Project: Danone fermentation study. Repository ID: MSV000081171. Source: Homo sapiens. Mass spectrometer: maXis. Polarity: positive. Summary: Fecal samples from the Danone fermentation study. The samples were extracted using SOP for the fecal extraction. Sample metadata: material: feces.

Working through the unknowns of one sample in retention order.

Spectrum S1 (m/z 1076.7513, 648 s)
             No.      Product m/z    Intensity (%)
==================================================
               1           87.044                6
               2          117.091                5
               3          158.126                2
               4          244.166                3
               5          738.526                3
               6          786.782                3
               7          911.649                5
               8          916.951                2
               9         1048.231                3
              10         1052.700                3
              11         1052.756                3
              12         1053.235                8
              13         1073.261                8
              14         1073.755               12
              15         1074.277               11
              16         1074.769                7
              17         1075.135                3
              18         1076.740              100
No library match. No confident formula. By mass alone: 117.091 C6H13O2+, 87.044 C4H7O2+.

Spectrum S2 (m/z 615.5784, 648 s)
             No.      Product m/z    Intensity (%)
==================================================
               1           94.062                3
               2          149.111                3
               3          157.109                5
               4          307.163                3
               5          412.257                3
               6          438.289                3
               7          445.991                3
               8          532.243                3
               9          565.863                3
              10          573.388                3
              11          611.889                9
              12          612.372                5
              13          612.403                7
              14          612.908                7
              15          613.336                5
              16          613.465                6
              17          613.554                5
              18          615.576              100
Tentative composition C38H76N2NaO2+. This ion alone may not settle the call.

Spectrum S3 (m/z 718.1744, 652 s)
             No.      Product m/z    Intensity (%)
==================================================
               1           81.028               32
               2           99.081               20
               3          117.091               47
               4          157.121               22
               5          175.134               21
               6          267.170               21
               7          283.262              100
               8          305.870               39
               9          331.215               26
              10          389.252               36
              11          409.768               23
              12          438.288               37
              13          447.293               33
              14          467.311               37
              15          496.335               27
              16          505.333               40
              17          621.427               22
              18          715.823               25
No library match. No confident formula. By mass alone: 117.091 C6H13O2+, 99.081 C6H11O+.

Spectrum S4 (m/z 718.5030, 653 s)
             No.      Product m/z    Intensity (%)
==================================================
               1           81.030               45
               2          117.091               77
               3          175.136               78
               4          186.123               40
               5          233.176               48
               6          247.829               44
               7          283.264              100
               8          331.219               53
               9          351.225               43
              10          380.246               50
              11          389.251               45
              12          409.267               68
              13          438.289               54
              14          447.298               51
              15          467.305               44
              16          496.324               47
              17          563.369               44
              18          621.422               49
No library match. No confident formula.

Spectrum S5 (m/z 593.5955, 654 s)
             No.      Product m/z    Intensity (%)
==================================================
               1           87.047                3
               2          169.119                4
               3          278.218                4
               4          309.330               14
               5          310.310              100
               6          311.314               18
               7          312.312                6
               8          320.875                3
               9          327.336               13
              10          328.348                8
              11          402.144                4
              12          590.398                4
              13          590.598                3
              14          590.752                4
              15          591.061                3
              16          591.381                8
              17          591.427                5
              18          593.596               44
Tentatively CCCCCCCCCCCCCCCCCC(=O)NCCNC(=O)CCCCCCCCCCCCCCCCC or a related isomer (C38H76N2O2, [M+H]+). This scan alone may not settle the call. Confidence 0.63.
Annotated peaks: 310.310 C20H40NO+; 327.336 C20H43N2O+; 593.596 C38H77N2O2+ precursor
Candidates for C38H76N2O2 [M+H]+, with the chance of each: CCCCCCCCCCCCCCCCCC(=O)NCCNC(=O)CCCCCCCCCCCCCCCCC 63%; CC(C)CCCCCCCCCCCCCCC(=O)NCCNC(=O)CCCCCCCCCCCCCCC(C)C 4%; not listed 33%

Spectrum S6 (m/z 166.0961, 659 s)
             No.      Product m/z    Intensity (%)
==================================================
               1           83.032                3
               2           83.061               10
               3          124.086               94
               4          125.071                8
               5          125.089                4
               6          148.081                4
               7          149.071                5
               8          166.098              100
Likely formula C8H11N3O ([M+H]+, ion C8H12N3O+). Confidence 0.89.
Annotated peaks: 83.061 C4H7N2+; 124.086 C6H10N3+; 125.071 C6H9N2O+; 149.071 C8H9N2O+; 166.098 C8H12N3O+ precursor
Candidates for C8H11N3O [M+H]+, with the chance of each: CC(=O)Nc1ccc(C)c(N)n1 (in silico) 8%; CC(=O)Nc1cc(C)cc(N)n1 (in silico) 4%; CC(=O)Nc1nc(N)ccc1C (in silico) 3%; not listed 85%

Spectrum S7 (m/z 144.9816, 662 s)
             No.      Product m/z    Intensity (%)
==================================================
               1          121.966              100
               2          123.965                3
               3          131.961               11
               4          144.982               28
Likely inorganic or metal-containing ion. Confidence 0.80.

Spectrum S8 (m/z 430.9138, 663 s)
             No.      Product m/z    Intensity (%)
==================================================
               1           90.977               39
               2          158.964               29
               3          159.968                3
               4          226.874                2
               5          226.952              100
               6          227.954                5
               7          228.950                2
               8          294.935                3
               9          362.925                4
Likely inorganic or metal-containing ion. Confidence 0.80.

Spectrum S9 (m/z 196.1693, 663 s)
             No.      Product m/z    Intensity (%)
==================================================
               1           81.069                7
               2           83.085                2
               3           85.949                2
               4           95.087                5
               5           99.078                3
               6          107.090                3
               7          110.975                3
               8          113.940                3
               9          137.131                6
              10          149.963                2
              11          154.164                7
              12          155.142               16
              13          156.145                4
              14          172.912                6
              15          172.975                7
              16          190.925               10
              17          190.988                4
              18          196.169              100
Ion formula C12H22NO+; adduct and structure open.

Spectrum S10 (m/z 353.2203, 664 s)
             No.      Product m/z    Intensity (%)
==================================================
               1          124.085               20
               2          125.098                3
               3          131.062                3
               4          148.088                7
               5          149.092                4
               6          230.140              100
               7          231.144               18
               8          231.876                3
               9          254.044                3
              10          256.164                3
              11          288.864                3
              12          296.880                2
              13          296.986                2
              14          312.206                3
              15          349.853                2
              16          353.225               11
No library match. Candidate ion formulas, none certain: C22H29N2O2+ (score 0.13, explains 37%).

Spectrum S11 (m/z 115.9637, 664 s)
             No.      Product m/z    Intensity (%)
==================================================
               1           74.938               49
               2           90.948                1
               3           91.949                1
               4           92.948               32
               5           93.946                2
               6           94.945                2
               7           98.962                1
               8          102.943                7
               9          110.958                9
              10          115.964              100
Likely inorganic or metal-containing ion. Confidence 0.80.

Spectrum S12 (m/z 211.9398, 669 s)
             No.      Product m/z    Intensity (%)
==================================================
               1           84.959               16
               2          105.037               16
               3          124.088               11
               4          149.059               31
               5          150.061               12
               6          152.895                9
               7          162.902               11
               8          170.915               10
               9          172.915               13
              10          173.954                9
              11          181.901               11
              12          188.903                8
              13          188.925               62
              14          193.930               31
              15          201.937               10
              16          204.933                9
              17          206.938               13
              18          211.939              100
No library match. No confident formula. Losses from the precursor: H2O to 193.930.

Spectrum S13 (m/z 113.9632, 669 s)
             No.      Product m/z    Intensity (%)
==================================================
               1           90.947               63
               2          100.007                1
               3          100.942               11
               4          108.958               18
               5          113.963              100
Likely inorganic or metal-containing ion. Confidence 0.80.

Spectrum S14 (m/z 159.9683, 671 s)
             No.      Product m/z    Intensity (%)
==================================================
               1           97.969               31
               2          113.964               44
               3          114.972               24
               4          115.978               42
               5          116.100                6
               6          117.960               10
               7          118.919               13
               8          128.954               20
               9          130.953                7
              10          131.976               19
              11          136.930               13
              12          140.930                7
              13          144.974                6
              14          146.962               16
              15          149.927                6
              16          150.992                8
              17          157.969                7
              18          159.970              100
Likely inorganic or metal-containing ion. This scan alone may not settle the call. Confidence 0.78.

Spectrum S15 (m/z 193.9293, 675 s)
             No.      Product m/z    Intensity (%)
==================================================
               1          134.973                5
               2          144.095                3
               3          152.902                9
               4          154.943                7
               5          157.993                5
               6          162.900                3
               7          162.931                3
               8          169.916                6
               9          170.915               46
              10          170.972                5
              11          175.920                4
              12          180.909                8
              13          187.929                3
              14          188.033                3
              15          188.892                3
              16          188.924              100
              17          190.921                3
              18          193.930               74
Likely inorganic or metal-containing ion. Confidence 0.80.

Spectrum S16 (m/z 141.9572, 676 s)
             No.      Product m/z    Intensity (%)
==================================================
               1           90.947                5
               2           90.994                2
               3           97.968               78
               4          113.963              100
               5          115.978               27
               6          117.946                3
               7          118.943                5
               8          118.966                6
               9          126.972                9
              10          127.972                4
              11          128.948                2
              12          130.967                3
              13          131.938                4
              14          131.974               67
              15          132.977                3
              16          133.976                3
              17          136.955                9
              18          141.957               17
Likely inorganic or metal-containing ion. Confidence 0.80.

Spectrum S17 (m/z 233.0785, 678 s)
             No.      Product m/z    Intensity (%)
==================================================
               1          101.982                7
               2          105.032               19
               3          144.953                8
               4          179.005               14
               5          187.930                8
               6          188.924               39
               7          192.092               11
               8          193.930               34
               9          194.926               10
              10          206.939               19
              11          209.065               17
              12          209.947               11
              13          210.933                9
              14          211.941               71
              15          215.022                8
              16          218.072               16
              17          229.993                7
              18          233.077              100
Ion formula C11H14NaO4+; adduct and structure open. This ion alone may not settle the call. Much of the strong signal is not assigned to this ion.

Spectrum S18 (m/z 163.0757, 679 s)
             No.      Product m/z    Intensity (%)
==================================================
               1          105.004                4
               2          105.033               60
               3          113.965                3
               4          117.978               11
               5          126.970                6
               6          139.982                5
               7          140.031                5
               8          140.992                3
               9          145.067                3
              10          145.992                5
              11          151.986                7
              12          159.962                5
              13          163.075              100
Likely formula C10H10O2 ([M+H]+, ion C10H11O2+). Confidence 0.88.
Annotated peaks: 105.033 C7H5O+; 163.075 C10H11O2+ precursor
Candidates for C10H10O2 [M+H]+, with the chance of each: Benzoylacetone, CC(=O)CC(=O)c1ccccc1 37%; 1-(7-methoxycyclohepta-1,3,4,6-tetraen-1-yl)ethanone, COC1=CC=C=CC=C1C(C)=O 14%; 2-methyl-4a,8a-dihydrochromen-4-one, CC1=CC(=O)C2C=CC=CC2O1 11%; Allyl benzoate, C=CCOC(=O)c1ccccc1 7%; not listed 31%

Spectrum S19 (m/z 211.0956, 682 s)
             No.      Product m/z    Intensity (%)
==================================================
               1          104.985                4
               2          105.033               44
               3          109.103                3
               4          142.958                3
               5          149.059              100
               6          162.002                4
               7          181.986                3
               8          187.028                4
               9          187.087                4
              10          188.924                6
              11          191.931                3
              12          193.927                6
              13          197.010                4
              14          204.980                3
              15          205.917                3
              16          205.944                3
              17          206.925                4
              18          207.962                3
[M+H]+ of C11H14O4, probably 2-(2-Hydroxyethoxy)ethyl benzoate, O=C(OCCOCCO)c1ccccc1. This scan alone may not settle the call. Confidence 0.73.
Annotated peaks: 105.033 C7H5O+ benzoyl; 149.059 C9H9O2+
Candidates for C11H14O4 [M+H]+, with the chance of each: 2-(2-Hydroxyethoxy)ethyl benzoate, O=C(OCCOCCO)c1ccccc1 73%; not listed 27%

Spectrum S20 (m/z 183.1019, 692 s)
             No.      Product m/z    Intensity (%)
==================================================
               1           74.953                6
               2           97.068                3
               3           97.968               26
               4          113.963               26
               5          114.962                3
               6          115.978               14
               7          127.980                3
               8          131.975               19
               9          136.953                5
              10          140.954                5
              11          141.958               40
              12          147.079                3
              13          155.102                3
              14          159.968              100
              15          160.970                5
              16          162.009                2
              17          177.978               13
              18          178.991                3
Likely inorganic or metal-containing ion. Confidence 0.80.

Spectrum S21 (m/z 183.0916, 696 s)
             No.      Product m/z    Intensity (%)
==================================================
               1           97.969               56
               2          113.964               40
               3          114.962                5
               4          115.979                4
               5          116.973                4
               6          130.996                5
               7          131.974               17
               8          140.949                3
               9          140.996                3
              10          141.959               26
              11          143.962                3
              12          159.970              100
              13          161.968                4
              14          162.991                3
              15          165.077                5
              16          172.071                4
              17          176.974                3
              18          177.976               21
Likely inorganic or metal-containing ion. Confidence 0.80.

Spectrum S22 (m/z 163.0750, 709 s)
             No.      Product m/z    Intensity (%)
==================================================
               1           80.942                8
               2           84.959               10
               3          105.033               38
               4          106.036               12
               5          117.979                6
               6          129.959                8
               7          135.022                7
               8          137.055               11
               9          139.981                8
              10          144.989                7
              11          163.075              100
Likely formula C10H10O2 ([M+H]+, ion C10H11O2+).

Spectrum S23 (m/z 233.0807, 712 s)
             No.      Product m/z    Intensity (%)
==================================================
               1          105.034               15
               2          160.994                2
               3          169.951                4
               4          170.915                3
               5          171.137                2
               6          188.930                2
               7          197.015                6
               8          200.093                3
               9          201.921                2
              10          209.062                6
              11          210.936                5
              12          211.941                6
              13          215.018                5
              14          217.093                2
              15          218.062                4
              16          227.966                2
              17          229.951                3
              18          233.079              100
Tentative composition C13H13O4+.

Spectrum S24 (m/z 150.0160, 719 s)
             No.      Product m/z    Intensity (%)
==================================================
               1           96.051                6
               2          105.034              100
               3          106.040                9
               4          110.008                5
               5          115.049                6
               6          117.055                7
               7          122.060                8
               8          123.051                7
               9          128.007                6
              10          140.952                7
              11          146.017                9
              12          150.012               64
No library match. No confident formula.

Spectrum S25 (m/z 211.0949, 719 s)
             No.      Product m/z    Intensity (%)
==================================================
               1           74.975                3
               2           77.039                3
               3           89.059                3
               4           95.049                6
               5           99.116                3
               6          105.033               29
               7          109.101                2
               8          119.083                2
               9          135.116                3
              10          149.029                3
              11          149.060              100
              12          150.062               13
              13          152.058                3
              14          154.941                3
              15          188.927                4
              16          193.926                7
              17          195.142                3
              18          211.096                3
Tentative composition C11H15O4+. This scan alone may not settle the call. Confidence 0.53.
Annotated peaks: 95.049 C6H7O+; 105.033 C7H5O+; 149.060 C9H9O2+; 211.096 C11H15O4+ precursor
Candidates for C11H14O4 [M+H]+, with the chance of each: 2-(2-Hydroxyethoxy)ethyl benzoate, O=C(OCCOCCO)c1ccccc1 33%; not listed 67%
